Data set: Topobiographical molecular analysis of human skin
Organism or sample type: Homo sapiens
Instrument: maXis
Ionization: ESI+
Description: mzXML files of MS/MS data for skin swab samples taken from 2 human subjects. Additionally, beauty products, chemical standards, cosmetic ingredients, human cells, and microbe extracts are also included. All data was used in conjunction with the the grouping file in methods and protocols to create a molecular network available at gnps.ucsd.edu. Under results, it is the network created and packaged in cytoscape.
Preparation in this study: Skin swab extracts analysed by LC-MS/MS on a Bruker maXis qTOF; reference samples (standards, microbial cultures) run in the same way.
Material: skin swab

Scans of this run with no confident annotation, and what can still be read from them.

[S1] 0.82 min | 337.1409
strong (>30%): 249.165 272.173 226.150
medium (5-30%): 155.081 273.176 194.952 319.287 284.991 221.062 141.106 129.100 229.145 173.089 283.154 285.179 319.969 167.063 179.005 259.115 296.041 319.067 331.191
Ion formula probably C19H22NaO4+. This ion alone may not settle the call.

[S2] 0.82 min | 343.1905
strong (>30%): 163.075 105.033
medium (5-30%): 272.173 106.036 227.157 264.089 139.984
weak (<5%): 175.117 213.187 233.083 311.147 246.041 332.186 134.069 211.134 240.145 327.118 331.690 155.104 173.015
Ion formula probably C21H27O4+. Confidence 0.54.
Assigned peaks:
105.033: C7H5O+
155.104: C9H15O2+ loss of C12H12O2
163.075: C10H11O2+ loss of C11H16O2
211.134: C12H19O3+ loss of C9H8O

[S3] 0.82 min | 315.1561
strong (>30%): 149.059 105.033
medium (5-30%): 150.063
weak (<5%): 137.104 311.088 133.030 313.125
Ion formula probably C17H24NaO4+. Confidence 0.54.
Assigned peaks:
105.033: C7H5O+
149.059: C9H9O2+ loss of C8H15NaO2
Structure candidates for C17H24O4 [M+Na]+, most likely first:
2-octanoyloxyethyl benzoate, CCCCCCCC(=O)OCCOC(=O)c1ccccc1: 19%
2-(2-ethylhexanoyloxy)ethyl benzoate, CCCCC(CC)C(=O)OCCOC(=O)c1ccccc1: 5%
something else: 76%

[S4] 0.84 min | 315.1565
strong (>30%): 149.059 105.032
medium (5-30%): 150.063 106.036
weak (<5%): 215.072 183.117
Ion formula probably C17H24NaO4+. Confidence 0.54.
Assigned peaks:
149.059: C9H9O2+ loss of C8H15NaO2
183.117: C14H15+ loss of C3H9NaO4
Structure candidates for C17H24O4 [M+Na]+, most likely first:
2-octanoyloxyethyl benzoate, CCCCCCCC(=O)OCCOC(=O)c1ccccc1: 20%
2-(2-ethylhexanoyloxy)ethyl benzoate, CCCCC(CC)C(=O)OCCOC(=O)c1ccccc1: 5%
something else: 75%

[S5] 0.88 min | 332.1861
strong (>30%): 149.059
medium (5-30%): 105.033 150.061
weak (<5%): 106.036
Ion formula probably C19H26NO4+. A better scan would help confirm this. Confidence 0.68.
Assigned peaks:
105.033: C7H5O+
149.059: C9H9O2+ loss of C10H17NO2

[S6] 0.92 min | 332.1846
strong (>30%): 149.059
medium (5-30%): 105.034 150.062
Ion formula probably C19H26NO4+. A better scan would help confirm this. Confidence 0.71.
Assigned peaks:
105.034: C7H5O+
149.059: C9H9O2+ loss of C10H17NO2

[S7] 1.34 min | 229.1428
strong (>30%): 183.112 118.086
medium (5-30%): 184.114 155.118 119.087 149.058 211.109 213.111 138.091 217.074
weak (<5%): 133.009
Ion formula probably C12H21O4+. This spectrum alone may not be enough to confirm it. Some main peaks are unassigned, so the spectrum may be mixed.

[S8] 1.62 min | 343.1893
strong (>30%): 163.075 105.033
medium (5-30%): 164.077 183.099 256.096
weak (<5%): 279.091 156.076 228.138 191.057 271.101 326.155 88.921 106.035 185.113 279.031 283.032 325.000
Ion formula probably C21H27O4+. A better scan would help confirm this. Confidence 0.80.
Assigned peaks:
105.033: C7H5O+
163.075: C10H11O2+ loss of C11H16O2
183.099: C10H15O3+ loss of C11H12O

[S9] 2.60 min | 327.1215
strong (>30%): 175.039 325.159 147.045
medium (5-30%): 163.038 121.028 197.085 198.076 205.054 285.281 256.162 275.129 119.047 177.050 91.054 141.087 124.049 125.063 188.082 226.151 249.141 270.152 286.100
Ion formula probably C19H19O5+. A better scan would help confirm this.

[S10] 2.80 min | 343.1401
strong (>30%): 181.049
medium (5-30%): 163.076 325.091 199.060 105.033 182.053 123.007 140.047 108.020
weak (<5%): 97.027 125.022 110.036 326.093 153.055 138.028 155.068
Ion formula probably C17H19N4O4+. A better scan would help confirm this. Confidence 0.74.
Assigned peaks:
97.027: C5H5O2+
105.033: C7H5O+
125.022: C6H5O3+
138.028: C5H4N3O2+
153.055: C8H9O3+ loss of C9H10N4O
163.076: C10H11O2+ loss of C7H8N4O2
199.060: C10H7N4O+ loss of C7H12O3

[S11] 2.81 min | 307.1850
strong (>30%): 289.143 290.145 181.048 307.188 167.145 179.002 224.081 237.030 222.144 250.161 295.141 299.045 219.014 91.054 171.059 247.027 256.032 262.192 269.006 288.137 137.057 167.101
Ion formula probably C16H28NaO4+. This spectrum alone may not be enough to confirm it.

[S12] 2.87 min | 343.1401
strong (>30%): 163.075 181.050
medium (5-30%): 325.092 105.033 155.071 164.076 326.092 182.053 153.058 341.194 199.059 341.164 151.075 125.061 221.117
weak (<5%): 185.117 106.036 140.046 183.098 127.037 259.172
Ion formula probably C17H19N4O4+. A better scan would help confirm this. Confidence 0.76.
Assigned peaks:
105.033: C7H5O+
127.037: C6H7O3+
140.046: C5H6N3O2+
151.075: C9H11O2+ loss of C8H8N4O2
155.071: C8H11O3+ loss of C9H8N4O
163.075: C10H11O2+ loss of C7H8N4O2
199.059: C10H7N4O+ loss of C7H12O3
221.117: C13H17O3+ loss of C4H2N4O

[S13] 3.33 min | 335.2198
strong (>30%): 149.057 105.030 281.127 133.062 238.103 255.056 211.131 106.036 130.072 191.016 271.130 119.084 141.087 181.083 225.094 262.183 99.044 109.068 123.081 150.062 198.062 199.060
Ion formula probably C18H32NaO4+. This ion alone may not settle the call.

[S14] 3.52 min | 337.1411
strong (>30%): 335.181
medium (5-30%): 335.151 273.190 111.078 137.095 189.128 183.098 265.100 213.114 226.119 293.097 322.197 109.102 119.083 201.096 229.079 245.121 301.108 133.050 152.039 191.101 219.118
Ion formula probably C19H22NaO4+. This ion alone may not settle the call.

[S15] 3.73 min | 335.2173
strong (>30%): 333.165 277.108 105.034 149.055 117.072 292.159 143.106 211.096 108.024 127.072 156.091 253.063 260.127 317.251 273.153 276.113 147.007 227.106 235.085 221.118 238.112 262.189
Ion formula probably C18H32NaO4+. This ion alone may not settle the call.
